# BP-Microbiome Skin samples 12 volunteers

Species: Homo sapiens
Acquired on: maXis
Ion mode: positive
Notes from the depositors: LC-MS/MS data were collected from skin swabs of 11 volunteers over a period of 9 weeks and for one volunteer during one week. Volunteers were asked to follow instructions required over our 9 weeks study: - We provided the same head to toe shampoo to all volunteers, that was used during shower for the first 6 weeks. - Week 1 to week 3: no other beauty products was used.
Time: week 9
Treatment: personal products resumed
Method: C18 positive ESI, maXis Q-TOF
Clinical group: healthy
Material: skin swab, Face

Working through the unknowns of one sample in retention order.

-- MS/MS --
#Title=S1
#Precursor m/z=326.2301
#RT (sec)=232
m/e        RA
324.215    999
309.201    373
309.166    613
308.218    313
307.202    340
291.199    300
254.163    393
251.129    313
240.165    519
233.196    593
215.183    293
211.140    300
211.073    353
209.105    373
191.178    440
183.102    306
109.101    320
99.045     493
Tentative composition C18H32NO4+. This scan alone may not settle the call. Much of the strong signal is not assigned to this ion.

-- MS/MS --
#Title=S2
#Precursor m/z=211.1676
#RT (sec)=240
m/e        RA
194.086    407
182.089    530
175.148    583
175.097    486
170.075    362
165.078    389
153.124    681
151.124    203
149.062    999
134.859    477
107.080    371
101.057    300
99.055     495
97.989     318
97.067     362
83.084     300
Tentative composition C13H23O2+. This scan alone may not settle the call. Much of the strong signal is not assigned to this ion.

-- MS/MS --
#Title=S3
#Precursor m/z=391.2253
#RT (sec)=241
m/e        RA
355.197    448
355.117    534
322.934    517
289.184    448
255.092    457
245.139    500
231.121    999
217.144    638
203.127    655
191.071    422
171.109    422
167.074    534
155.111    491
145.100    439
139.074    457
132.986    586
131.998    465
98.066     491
Tentative composition C20H33F2O5+. This scan alone may not settle the call. Much of the strong signal is not assigned to this ion.

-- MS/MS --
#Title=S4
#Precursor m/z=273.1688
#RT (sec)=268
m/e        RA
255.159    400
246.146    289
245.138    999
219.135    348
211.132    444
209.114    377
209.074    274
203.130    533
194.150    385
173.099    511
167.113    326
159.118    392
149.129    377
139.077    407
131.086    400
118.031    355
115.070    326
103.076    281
Neutral losses: H2O to 255.159, C2H4 to 245.138, 3 H2O to 219.135. Low-mass fragments fit 131.086 C10H11+. No formula scored well. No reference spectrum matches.

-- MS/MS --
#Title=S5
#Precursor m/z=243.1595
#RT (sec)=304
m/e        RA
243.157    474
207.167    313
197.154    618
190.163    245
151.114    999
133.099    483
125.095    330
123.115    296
Tentative composition C13H23O4+. Much of the strong signal is not assigned to this ion.

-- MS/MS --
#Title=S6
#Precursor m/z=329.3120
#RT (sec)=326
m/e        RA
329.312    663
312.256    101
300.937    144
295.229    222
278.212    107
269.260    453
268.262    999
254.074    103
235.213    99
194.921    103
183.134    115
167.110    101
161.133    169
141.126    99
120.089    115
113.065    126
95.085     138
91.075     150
Low-mass fragments fit 91.075 C4H11O2+. No formula scored well. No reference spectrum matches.

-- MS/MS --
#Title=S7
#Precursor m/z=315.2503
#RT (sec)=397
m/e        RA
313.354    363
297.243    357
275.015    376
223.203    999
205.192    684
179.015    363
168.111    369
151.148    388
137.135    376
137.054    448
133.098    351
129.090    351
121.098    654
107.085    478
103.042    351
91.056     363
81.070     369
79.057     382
Low-mass fragments fit 151.148 C11H19+, 81.070 C6H9+. No formula scored well. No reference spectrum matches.

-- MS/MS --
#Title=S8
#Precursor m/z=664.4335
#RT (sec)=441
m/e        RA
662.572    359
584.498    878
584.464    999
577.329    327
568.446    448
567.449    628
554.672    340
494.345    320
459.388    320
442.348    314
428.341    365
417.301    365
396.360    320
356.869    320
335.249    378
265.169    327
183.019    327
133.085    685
Tentative composition C30H66NO12S+. This spectrum alone may not be enough to confirm it.

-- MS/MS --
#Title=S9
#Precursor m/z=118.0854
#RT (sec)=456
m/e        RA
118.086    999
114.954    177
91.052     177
Tentative composition C5H12NO2+. This scan alone may not settle the call.

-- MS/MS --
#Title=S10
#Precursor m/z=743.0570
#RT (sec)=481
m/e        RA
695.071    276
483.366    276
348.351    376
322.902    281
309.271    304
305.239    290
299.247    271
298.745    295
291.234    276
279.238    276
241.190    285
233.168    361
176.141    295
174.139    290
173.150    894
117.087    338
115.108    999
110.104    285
No formula scored well. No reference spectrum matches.

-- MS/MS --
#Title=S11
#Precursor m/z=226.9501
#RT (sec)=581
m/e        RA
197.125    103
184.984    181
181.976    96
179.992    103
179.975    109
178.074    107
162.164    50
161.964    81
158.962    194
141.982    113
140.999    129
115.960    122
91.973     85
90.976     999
Reads as salt cluster ion (C3H3O6Na4+). This scan alone may not settle the call.

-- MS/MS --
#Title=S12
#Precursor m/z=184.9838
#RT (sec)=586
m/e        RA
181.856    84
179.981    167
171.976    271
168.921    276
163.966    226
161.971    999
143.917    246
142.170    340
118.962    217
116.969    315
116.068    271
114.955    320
Reads as inorganic or metal-containing ion. This scan alone may not settle the call.
